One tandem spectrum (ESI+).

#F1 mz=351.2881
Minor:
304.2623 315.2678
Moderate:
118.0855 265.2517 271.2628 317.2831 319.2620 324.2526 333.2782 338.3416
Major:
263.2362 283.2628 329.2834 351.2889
Ion formula probably C22H39O3+. Elutes at 928 s.
Structure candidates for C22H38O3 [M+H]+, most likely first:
CC(O)C1(O)CCC2C3CCC4(C)CC(O)CCC4(C)C3CCC21C 13%
CC(O)C1(O)CC2C3CCC4(C)CC(O)CCC4(C)C3CCC2(C)C1 9%
other 78%
Annotated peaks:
351.2889: C22H39O3+ precursor
333.2782: C22H37O2+ (H2O lost)
319.2620: C21H35O2+ (CH4O lost)
315.2678: C22H35O+ (2 H2O lost)
283.2628: C18H35O2+ (C4H4O lost)
271.2628: C17H35O2+ (C5H4O lost)
265.2517: C18H33O+ (C4H6O2 lost)
263.2362: C18H31O+ (C4H8O2 lost)

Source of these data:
Organism or sample type: Discodermia (sponge)
Study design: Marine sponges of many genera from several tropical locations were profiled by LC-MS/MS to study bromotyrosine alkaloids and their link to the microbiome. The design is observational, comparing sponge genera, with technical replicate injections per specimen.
Setting: Solomon Islands
Method: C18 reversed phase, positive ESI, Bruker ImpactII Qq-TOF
Material: frozen sponge tissue
Extract: dichloromethane-methanol (1:1)
Study: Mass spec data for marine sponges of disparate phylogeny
Keywords: Marine sponge, Natural products
